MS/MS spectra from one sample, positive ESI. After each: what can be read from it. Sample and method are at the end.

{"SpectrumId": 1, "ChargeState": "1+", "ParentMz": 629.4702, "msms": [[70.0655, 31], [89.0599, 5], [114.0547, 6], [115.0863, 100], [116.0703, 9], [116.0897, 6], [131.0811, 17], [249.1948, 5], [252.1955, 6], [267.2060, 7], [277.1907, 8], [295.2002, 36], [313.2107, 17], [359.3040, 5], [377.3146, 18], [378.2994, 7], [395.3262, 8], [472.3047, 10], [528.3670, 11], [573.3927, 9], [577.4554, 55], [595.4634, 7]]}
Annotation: Best ion formula, uncertain: C34H65N2O8+. Class: Carboxylic acids and derivatives. Estimated probability 0.81. Retention time: 23.3 min.
Peaks: 395.3262: C23H43N2O3+; 378.2994: C23H40NO3+; 377.3146: C23H41N2O2+; 313.2107: C16H29N2O4+; 295.2002: C16H27N2O3+; 277.1907: C16H25N2O2+; 267.2060: C15H27N2O2+; 252.1955: C15H26NO2+; 249.1948: C15H25N2O+; 131.0811: C5H11N2O2+; 116.0703: C5H10NO2+; 115.0863: C5H11N2O+; 114.0547: C5H8NO2+; 70.0655: C4H8N+

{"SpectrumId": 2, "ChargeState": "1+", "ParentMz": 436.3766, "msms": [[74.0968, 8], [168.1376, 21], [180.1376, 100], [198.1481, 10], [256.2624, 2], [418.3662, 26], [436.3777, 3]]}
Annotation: Best ion formula, uncertain: C27H50NO3+. Estimated probability 0.83. Retention time: 23.2 min.
Peaks: 436.3777: C27H50NO3+ precursor; 418.3662: C27H48NO2+; 198.1481: C11H20NO2+; 180.1376: C11H18NO+; 168.1376: C10H18NO+; 74.0968: C4H12N+

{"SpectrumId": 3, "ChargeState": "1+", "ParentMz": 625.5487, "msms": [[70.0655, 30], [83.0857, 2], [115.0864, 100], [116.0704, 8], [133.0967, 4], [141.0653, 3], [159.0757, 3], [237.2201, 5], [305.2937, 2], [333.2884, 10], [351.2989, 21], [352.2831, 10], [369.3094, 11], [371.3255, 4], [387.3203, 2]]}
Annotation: Tentatively CCCCCCCCCCCCCCCC(=O)OC(CCCCCCCCCCCCC)CC(=O)NC(CCCN)C(=O)O or a related isomer (C37H72N2O5, [M+H]+). Estimated probability 0.52. Retention time: 23.4 min.
Peaks: 371.3255: C21H43N2O3+; 369.3094: C21H41N2O3+; 352.2831: C21H38NO3+; 351.2989: C21H39N2O2+; 333.2884: C21H37N2O+; 237.2201: C16H29O+; 133.0967: C5H13N2O2+; 116.0704: C5H10NO2+; 115.0864: C5H11N2O+; 70.0655: C4H8N+
Chance of each structure for C37H72N2O5 [M+H]+: CCCCCCCCCCCCCCCC(=O)OC(CCCCCCCCCCCCC)CC(=O)NC(CCCN)C(=O)O, p=0.42; CCCCCCCCCCCCCCCC(=O)OC(CCCCCCCC)CCCCCCC(=O)NC(CCCN)C(=O)O, p=0.04; none of these, p=0.54

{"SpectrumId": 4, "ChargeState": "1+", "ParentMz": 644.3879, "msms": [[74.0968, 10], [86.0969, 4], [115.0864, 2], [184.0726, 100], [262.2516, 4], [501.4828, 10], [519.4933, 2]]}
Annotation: Best ion formula, uncertain: C33H59NO9P+. Retention time: 23.2 min.
Peaks: 184.0726: C5H15NO4P+; 86.0969: C5H12N+; 74.0968: C4H12N+

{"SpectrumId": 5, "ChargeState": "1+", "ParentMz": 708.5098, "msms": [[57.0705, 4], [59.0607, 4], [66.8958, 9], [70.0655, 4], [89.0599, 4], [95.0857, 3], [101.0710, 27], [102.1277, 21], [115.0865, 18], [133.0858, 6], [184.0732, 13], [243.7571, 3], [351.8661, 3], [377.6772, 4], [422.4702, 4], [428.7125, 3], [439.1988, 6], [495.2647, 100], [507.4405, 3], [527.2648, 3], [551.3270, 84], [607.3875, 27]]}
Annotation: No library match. Formula: undetermined. Low-mass fragments fit 133.0858 C6H13O3+, 115.0865 C5H11N2O+, 102.1277 C6H16N+, 101.0710 C4H9N2O+. Retention time: 23.4 min.

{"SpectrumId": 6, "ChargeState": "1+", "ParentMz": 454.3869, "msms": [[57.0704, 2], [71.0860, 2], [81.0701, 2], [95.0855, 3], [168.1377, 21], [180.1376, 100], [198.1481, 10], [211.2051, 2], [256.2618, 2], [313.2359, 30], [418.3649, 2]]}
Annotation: Best ion formula, uncertain: C27H52NO4+. Estimated probability 0.89. Retention time: 23.3 min.
Peaks: 313.2359: C18H33O4+; 198.1481: C11H20NO2+; 180.1376: C11H18NO+; 168.1377: C10H18NO+

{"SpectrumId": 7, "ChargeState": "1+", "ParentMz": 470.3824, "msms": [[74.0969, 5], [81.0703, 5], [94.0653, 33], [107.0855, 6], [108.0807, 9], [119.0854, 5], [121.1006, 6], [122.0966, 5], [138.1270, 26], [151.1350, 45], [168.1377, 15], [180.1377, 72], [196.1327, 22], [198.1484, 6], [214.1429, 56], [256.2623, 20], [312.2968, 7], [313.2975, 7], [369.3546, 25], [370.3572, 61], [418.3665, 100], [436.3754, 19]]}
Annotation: Best ion formula, uncertain: C27H52NO5+. Estimated probability 0.63. Retention time: 23.2 min.
Peaks: 256.2623: C16H34NO+; 214.1429: C11H20NO3+; 198.1484: C11H20NO2+; 196.1327: C11H18NO2+; 180.1377: C11H18NO+; 168.1377: C10H18NO+; 138.1270: C9H16N+; 122.0966: C8H12N+; 121.1006: C9H13+; 119.0854: C9H11+; 108.0807: C7H10N+; 107.0855: C8H11+; 94.0653: C6H8N+; 81.0703: C6H9+; 74.0969: C4H12N+

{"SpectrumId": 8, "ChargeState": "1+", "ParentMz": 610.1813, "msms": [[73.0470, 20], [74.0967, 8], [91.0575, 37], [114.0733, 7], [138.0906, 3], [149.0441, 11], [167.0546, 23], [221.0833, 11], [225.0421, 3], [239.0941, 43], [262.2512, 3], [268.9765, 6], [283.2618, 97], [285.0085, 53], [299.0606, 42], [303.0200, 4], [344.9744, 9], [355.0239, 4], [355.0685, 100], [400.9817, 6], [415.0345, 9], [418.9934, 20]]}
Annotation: Reads as siloxane background ion. Estimated probability 0.95. Retention time: 23.2 min.

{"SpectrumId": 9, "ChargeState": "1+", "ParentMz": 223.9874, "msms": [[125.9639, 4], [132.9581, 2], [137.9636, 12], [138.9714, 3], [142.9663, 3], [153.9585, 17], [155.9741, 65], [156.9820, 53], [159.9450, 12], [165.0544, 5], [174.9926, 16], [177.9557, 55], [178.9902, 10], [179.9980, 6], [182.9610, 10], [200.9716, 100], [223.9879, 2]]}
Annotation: Reads as inorganic or metal-containing ion. Estimated probability 0.80. Retention time: 23.3 min.

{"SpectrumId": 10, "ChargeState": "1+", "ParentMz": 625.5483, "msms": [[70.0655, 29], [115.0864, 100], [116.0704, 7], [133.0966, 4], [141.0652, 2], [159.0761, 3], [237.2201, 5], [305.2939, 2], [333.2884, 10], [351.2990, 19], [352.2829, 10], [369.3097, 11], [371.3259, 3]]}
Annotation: Tentatively CCCCCCCCCCCCCCCC(=O)OC(CCCCCCCCCCCCC)CC(=O)NC(CCCN)C(=O)O or a related isomer (C37H72N2O5, [M+H]+). Estimated probability 0.52. Retention time: 23.2 min.
Peaks: 369.3097: C21H41N2O3+; 352.2829: C21H38NO3+; 351.2990: C21H39N2O2+; 333.2884: C21H37N2O+; 237.2201: C16H29O+; 116.0704: C5H10NO2+; 115.0864: C5H11N2O+; 70.0655: C4H8N+
Chance of each structure for C37H72N2O5 [M+H]+: CCCCCCCCCCCCCCCC(=O)OC(CCCCCCCCCCCCC)CC(=O)NC(CCCN)C(=O)O, p=0.42; CCCCCCCCCCCCCCCC(=O)OC(CCCCCCCC)CCCCCCC(=O)NC(CCCN)C(=O)O, p=0.04; none of these, p=0.54

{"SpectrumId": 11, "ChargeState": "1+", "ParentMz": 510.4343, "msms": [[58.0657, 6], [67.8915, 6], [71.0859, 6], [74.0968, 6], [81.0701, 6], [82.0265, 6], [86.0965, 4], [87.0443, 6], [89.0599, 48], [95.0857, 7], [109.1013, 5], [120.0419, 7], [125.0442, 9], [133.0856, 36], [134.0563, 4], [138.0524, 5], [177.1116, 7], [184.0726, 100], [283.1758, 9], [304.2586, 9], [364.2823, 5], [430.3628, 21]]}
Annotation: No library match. Formula: undetermined. Low-mass fragments fit 133.0856 C6H13O3+, 95.0857 C7H11+, 89.0599 C4H9O2+, 87.0443 C4H7O2+, 81.0701 C6H9+, 74.0968 C4H12N+, 71.0859 C5H11+. Retention time: 23.3 min.

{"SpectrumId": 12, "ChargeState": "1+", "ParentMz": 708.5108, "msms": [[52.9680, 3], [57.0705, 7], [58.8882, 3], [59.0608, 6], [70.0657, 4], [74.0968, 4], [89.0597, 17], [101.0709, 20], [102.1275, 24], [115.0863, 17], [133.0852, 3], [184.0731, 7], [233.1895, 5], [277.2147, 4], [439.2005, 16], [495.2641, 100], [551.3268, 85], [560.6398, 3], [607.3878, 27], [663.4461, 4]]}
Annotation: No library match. Formula: undetermined. Low-mass fragments fit 115.0863 C5H11N2O+, 102.1275 C6H16N+, 101.0709 C4H9N2O+, 89.0597 C4H9O2+. Retention time: 23.2 min.

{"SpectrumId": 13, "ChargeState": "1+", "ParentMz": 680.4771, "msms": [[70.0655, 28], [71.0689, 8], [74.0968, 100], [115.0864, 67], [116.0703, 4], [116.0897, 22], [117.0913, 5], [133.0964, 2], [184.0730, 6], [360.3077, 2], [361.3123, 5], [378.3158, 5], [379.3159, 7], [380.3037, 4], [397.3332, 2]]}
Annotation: Best ion formula, uncertain: C42H67NO4P+. This ion alone may not settle the call. Estimated probability 0.83. Retention time: 23.2 min.
Peaks: 378.3158: C27H40N+; 184.0730: C5H15NO4P+

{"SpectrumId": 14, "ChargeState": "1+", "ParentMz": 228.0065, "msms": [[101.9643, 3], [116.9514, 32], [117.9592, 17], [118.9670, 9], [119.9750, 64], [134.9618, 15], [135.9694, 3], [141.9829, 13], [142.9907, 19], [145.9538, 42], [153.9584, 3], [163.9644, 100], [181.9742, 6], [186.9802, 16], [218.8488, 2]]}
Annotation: Reads as inorganic or metal-containing ion. Estimated probability 0.80. Retention time: 23.4 min.

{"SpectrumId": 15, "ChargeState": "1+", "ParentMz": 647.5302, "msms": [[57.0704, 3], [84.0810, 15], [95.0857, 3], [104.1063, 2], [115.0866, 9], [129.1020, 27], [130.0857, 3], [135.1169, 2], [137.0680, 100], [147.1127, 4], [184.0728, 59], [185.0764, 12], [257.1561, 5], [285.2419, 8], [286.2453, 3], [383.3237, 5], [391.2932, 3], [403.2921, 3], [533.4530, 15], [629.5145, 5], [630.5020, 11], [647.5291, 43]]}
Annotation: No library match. Tentative formulas, best first: C37H72N2NaO5+ (77% of fragment height). Low-mass fragments fit 129.1020 C6H13N2O+, 115.0866 C5H11N2O+, 84.0810 C5H10N+. Retention time: 23.4 min.

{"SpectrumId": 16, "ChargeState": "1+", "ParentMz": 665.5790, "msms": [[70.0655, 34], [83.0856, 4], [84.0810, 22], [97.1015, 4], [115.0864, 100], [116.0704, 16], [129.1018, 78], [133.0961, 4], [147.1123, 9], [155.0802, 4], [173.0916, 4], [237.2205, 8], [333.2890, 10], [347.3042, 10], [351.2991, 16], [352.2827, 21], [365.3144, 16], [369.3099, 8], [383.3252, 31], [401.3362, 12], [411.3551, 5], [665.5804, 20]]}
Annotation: C40H77N2O5+; most likely C40H76N2O5 as [M+H]+. No structure assigned. Class: Carboxylic acids and derivatives. Estimated probability 0.97. Retention time: 23.5 min.
Peaks: 665.5804: C40H77N2O5+ precursor; 401.3362: C22H45N2O4+; 383.3252: C22H43N2O3+; 369.3099: C21H41N2O3+; 365.3144: C22H41N2O2+; 351.2991: C21H39N2O2+; 347.3042: C22H39N2O+; 333.2890: C21H37N2O+; 237.2205: C16H29O+; 173.0916: C7H13N2O3+; 147.1123: C6H15N2O2+; 133.0961: C5H13N2O2+; 129.1018: C6H13N2O+; 116.0704: C5H10NO2+; 115.0864: C5H11N2O+; 84.0810: C5H10N+; 70.0655: C4H8N+
Chance of each structure for C40H76N2O5 [M+H]+: CCCCCCCCC=CCCCCCCCC(=O)OC(CCCCCCCC)CCCCCCCC(=O)NC(CCCN)C(=O)O, p=0.07; CCCCCCCCCCCCCC(CC(=O)NC(CCCN)C(=O)O)OC(=O)CCCCCCCCCC1CC1CCCCCC, p=0.06; CCCCCCCCC=CCCCCCCCC(=O)OC(CCCCCCCCCCCCCC)CC(=O)NC(CCCN)C(=O)O (in silico), p=0.06; none of these, p=0.81

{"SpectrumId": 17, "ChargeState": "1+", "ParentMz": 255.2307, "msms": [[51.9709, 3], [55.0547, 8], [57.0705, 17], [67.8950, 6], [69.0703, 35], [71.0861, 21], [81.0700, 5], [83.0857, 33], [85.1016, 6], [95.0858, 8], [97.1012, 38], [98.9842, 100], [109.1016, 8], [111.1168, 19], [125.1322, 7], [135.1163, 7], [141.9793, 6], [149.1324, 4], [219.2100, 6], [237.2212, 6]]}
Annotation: The ion is C16H31O2+. Estimated probability 1.00. Retention time: 23.4 min.
Peaks: 237.2212: C16H29O+; 219.2100: C16H27+; 135.1163: C10H15+; 125.1322: C9H17+; 111.1168: C8H15+; 109.1016: C8H13+; 97.1012: C7H13+; 95.0858: C7H11+; 85.1016: C6H13+; 83.0857: C6H11+; 81.0700: C6H9+; 71.0861: C5H11+; 69.0703: C5H9+; 57.0705: C4H9+; 55.0547: C4H7+

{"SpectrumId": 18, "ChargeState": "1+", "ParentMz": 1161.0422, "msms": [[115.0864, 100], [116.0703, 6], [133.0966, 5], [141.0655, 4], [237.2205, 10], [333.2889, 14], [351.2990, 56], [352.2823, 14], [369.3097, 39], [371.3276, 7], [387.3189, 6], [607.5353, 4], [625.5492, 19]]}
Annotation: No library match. Formula: undetermined. Low-mass fragments fit 116.0703 C5H10NO2+, 115.0864 C5H11N2O+. Retention time: 23.3 min.

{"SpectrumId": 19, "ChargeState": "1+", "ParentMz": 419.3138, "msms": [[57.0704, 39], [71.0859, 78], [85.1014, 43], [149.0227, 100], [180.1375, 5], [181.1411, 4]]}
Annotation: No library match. Tentative formulas, best first: C26H43O4+ (69% of fragment height). Top candidate: [M+H]+ of C26H42O4. Under C26H43O4+: fragments: 149.0227 C8H5O3+, 85.1014 C6H13+, 71.0859 C5H11+, 57.0704 C4H9+. Retention time: 23.4 min.

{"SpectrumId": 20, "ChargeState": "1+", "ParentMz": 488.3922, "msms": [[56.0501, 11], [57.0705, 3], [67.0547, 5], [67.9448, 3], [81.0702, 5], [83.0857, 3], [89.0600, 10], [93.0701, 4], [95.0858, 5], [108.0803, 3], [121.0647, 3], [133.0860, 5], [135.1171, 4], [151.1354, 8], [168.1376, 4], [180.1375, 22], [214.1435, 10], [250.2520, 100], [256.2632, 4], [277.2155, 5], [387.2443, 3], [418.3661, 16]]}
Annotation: Best ion formula, uncertain: C27H54NO6+. This spectrum alone may not be enough to confirm it. Estimated probability 0.56. Retention time: 23.2 min.
Peaks: 256.2632: C16H34NO+; 250.2520: C17H32N+; 214.1435: C11H20NO3+; 180.1375: C11H18NO+; 135.1171: C10H15+; 95.0858: C7H11+; 81.0702: C6H9+; 67.0547: C5H7+

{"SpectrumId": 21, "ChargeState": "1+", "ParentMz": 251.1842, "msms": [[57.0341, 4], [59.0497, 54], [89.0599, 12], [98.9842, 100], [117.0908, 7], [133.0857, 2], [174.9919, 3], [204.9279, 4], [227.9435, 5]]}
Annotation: The ion is C12H27O5+. Much of the strong signal is not assigned to this ion. Retention time: 23.4 min.

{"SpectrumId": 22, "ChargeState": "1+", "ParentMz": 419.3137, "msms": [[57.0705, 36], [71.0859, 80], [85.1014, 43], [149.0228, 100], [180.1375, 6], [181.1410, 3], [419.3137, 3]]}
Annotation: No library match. Tentative formulas, best first: C26H43O4+ (73% of fragment height). Top candidate: [M+H]+ of C26H42O4. Under C26H43O4+: peaks explained: 149.0228 C8H5O3+, 85.1014 C6H13+, 71.0859 C5H11+, 57.0705 C4H9+. Retention time: 23.2 min.

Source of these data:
Species: Polaribacter porphyrae
MS platform: Q Exactive Plus
Preparation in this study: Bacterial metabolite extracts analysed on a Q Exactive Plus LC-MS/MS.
Sample: material: bacterial metabolite extract; setting: Wadden Sea isolate
Title: microbeMASST submission MPI Bremen
Accession: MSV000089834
